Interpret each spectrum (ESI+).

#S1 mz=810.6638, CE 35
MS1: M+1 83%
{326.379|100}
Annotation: Ion formula probably C51H88NO6+. A better scan would help confirm this. Estimated probability 0.69. Retention 2.3 min.

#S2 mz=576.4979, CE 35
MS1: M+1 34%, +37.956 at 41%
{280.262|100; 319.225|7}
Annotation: Formula candidates: C34H67NNaO4+ (80% of fragment height). Retention 2.4 min.

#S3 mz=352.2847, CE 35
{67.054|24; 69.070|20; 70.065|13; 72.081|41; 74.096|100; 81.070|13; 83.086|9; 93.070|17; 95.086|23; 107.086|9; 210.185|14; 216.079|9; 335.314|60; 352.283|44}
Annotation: Ion formula probably C21H38NO3+. A better scan would help confirm this. Estimated probability 0.69. Retention 2.4 min.

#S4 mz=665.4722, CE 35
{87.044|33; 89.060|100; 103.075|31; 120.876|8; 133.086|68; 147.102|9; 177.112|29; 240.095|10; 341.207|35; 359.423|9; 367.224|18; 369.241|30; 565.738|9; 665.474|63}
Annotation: By mass alone: 147.102 C7H15O3+, 103.075 C5H11O2+, 89.060 C4H9O2+, 87.044 C4H7O2+. Often a marker: 89.060 (polyethylene glycol unit); isomers are possible. Retention 2.4 min.

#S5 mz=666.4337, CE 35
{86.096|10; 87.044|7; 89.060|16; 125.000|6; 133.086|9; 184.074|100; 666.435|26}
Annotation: Fragments: 184.074 C5H15NO4P+, 125.000 C2H6O4P+, 89.060 C4H9O2+, 87.044 C4H7O2+, 86.096 C5H12N+. Ion formula probably C33H65NO10P+. Likely class: Glycerophospholipids. Estimated probability 0.77. The spectrum may be mixed. Retention 2.4 min.

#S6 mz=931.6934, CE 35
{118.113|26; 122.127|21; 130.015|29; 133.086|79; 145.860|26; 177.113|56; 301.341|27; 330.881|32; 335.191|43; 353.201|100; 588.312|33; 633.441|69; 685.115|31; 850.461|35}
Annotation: Not annotated. Retention 2.4 min.

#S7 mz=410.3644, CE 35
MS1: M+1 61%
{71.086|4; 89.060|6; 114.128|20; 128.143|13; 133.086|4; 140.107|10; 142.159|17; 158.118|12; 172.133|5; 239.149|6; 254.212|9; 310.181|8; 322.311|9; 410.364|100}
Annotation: By mass alone: 172.133 C9H18NO2+, 158.118 C8H16NO2+, 142.159 C9H20N+, 140.107 C8H14NO+, 128.143 C8H18N+, 114.128 C7H16N+, 89.060 C4H9O2+, 71.086 C5H11+. Often a marker: 89.060 (polyethylene glycol unit); isomers are possible. Retention 2.4 min.

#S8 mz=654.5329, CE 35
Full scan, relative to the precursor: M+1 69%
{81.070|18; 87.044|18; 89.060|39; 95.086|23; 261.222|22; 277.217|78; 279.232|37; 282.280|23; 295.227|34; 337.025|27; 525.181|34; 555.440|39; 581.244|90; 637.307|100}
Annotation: By mass alone: 95.086 C7H11+, 89.060 C4H9O2+, 87.044 C4H7O2+, 81.070 C6H9+. Often a marker: 89.060 (polyethylene glycol unit); isomers are possible. Retention 2.4 min.

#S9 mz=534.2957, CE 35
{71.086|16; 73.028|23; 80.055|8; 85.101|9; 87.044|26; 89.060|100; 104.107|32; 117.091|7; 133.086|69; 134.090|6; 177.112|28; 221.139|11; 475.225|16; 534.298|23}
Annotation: By mass alone: 117.091 C6H13O2+, 104.107 C5H14NO+, 89.060 C4H9O2+, 87.044 C4H7O2+, 85.101 C6H13+, 73.028 C3H5O2+, 71.086 C5H11+. Often a marker: 104.107 (choline), 89.060 (polyethylene glycol unit); isomers are possible. Retention 2.4 min.

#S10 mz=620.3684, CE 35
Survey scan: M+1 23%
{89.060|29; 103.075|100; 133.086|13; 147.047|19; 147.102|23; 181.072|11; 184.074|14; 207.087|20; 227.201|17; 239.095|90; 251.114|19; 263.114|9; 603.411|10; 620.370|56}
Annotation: By mass alone: 147.102 C7H15O3+, 103.075 C5H11O2+, 89.060 C4H9O2+. Often a marker: 89.060 (polyethylene glycol unit); isomers are possible. Retention 2.4 min.

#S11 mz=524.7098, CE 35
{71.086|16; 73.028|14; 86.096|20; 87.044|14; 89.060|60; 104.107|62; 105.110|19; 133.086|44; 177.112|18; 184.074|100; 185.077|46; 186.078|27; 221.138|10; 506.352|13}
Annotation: By mass alone: 104.107 C5H14NO+, 89.060 C4H9O2+, 87.044 C4H7O2+, 86.096 C5H12N+, 73.028 C3H5O2+, 71.086 C5H11+. Often a marker: 104.107 (choline), 89.060 (polyethylene glycol unit); isomers are possible. The spectrum may be mixed. Retention 2.4 min.

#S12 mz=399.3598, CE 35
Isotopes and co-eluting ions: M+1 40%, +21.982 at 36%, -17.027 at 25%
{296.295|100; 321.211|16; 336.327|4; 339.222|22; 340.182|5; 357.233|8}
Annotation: Fragments: 336.327 C22H42NO+, 296.295 C19H38NO+. Likely pendecamaine, CCCCCCCCCCCCCCCC(=O)NCCC[N+](C)(C)CC(=O)[O-] or a close isomer (C23H46N2O3, [M+H]+). Estimated probability 0.78. Retention 2.4 min.
Chance of each structure for C23H46N2O3 [M+H]+: 0.78 pendecamaine, CCCCCCCCCCCCCCCC(=O)NCCC[N+](C)(C)CC(=O)[O-]; 0.22 other

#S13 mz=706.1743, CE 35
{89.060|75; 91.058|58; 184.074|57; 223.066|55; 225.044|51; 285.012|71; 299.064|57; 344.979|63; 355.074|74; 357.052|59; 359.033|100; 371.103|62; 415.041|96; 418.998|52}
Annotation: Likely siloxane background ion. Estimated probability 0.95. Retention 2.4 min.

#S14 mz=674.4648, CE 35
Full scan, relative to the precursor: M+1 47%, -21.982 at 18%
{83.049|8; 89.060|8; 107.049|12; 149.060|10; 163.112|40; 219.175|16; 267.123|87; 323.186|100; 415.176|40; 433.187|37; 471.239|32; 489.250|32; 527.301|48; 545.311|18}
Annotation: Peaks explained: 323.186 C18H27O5+, 267.123 C14H19O5+, 163.112 C11H15O+. [M+NH4]+ of C39H60O8; a weak lead is CC(C)(C)c1cc(CCC(=O)OCC(CO)(CO)COC(=O)CCc2cc(C(C)(C)C)c(O)c(C(C)(C)C)c2)cc(C(C)(C)C)c1O or something close to it. Likely class: Benzene and substituted derivatives. Estimated probability 0.52. Retention 2.4 min.
Chance of each structure for C39H60O8 [M+NH4]+: 0.45 CC(C)(C)c1cc(CCC(=O)OCC(CO)(CO)COC(=O)CCc2cc(C(C)(C)C)c(O)c(C(C)(C)C)c2)cc(C(C)(C)C)c1O; 0.55 other

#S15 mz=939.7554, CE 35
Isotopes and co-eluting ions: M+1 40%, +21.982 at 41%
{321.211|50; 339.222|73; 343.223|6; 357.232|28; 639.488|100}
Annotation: A weak lead: PC 46:4, C54H100NO8P, [M+NH4]+. A better scan would help confirm this. Estimated probability 0.60. Retention 2.4 min.

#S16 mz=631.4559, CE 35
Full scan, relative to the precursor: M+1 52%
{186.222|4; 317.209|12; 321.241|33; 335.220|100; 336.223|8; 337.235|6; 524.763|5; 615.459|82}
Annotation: Ion C36H64NaO7+, likely [M+Na]+ of C36H64O7; structure open. A better scan would help confirm this. Estimated probability 0.83. Retention 2.4 min.

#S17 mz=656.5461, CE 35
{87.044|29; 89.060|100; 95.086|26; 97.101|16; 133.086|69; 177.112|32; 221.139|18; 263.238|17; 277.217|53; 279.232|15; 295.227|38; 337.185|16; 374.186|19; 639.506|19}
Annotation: By mass alone: 97.101 C7H13+, 95.086 C7H11+, 89.060 C4H9O2+, 87.044 C4H7O2+. Often a marker: 89.060 (polyethylene glycol unit); isomers are possible. Retention 2.4 min.

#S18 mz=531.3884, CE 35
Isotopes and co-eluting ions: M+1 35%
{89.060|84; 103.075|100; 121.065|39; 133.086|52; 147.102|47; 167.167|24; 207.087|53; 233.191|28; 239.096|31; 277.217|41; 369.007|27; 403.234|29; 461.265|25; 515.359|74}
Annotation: By mass alone: 147.102 C7H15O3+, 121.065 C8H9O+, 103.075 C5H11O2+, 89.060 C4H9O2+. Often a marker: 89.060 (polyethylene glycol unit); isomers are possible. Formula candidates: C29H55O8+ (64% of fragment height). Retention 2.5 min.

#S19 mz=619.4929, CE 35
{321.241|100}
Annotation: Ion formula probably C36H68NaO6+. A better scan would help confirm this. Estimated probability 0.75. The spectrum may be mixed. Retention 2.5 min.

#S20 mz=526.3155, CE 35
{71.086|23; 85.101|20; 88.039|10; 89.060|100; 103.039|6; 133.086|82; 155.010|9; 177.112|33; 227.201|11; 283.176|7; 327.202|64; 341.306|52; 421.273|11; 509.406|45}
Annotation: By mass alone: 103.039 C4H7O3+, 89.060 C4H9O2+, 88.039 C3H6NO2+, 85.101 C6H13+, 71.086 C5H11+. Often a marker: 89.060 (polyethylene glycol unit); isomers are possible. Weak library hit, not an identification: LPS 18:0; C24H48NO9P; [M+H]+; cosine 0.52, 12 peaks. The spectrum may be mixed. Retention 2.5 min.

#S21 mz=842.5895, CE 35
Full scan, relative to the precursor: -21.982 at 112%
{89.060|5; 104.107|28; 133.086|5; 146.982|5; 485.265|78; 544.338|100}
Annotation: By mass alone: 104.107 C5H14NO+. Often a marker: 104.107 (choline); isomers are possible. Retention 2.5 min.

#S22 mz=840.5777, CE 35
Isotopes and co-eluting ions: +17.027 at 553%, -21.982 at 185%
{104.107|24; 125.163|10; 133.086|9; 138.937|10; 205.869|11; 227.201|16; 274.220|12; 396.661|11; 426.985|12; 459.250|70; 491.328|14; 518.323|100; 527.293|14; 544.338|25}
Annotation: Fragment formulas: 544.338 C28H51NO7P+, 518.323 C26H49NO7P+, 459.250 C23H40O7P+. Ion formula probably C46H83NO10P+. Estimated probability 0.58. Retention 2.5 min.

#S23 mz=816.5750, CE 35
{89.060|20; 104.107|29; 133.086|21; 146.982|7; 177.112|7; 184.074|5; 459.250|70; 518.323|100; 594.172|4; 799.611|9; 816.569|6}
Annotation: By mass alone: 104.107 C5H14NO+, 89.060 C4H9O2+. Often a marker: 104.107 (choline), 89.060 (polyethylene glycol unit); isomers are possible. The spectrum may be mixed. Retention 2.5 min.

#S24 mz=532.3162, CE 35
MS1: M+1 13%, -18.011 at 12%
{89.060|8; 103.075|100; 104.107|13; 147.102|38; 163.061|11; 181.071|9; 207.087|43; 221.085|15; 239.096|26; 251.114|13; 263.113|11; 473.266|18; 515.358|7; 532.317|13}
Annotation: Ion formula probably C25H52KNO6P+. This ion alone may not settle the call. Estimated probability 0.53. Retention 2.5 min.

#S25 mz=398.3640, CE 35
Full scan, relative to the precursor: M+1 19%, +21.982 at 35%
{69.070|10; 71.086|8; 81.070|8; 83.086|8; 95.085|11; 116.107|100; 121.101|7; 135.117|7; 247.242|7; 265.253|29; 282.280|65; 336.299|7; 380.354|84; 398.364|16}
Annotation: Losses from the precursor: H2O to 380.354. Assigned ions: 380.354 C24H46NO2+, 282.280 C18H36NO+, 265.253 C18H33O+, 116.107 C6H14NO+, 95.085 C7H11+, 69.070 C5H9+. A weak lead: Cer 24:1;O2, C24H47NO3, [M+H]+. Estimated probability 0.51. Retention 2.5 min.

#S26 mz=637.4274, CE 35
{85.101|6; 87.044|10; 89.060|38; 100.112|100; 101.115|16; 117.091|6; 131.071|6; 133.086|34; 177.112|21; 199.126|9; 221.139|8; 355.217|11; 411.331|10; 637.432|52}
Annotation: By mass alone: 131.071 C6H11O3+, 117.091 C6H13O2+, 100.112 C6H14N+, 89.060 C4H9O2+, 87.044 C4H7O2+, 85.101 C6H13+. Often a marker: 89.060 (polyethylene glycol unit); isomers are possible. The spectrum may be mixed. Retention 2.5 min.

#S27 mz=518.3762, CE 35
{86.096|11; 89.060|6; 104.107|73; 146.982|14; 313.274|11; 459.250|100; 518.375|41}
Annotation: By mass alone: 104.107 C5H14NO+, 89.060 C4H9O2+, 86.096 C5H12N+. Often a marker: 104.107 (choline); isomers are possible. Retention 2.5 min.

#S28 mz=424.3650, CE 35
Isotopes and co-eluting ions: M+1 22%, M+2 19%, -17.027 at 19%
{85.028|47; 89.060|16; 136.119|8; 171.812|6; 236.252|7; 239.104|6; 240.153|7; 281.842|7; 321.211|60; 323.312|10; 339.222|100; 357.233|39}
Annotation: Ion formula probably C22H50NO6+. A better scan would help confirm this. Some main peaks are unassigned, so the spectrum may be mixed. Retention 2.5 min.

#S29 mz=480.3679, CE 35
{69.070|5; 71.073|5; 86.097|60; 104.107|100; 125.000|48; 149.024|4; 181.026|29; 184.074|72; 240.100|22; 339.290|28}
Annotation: By mass alone: 104.107 C5H14NO+, 86.097 C5H12N+. Often a marker: 104.107 (choline); isomers are possible. The spectrum may be mixed. Retention 2.5 min.

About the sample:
Instrument: Obitrap ID-X Tribrid
Study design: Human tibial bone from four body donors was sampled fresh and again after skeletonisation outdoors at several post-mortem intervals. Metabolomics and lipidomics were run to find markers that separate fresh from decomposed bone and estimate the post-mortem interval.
Sample metadata: method: reversed-phase C18, positive ESI, lipidomics; run type: pooled QC; material: Bone
Data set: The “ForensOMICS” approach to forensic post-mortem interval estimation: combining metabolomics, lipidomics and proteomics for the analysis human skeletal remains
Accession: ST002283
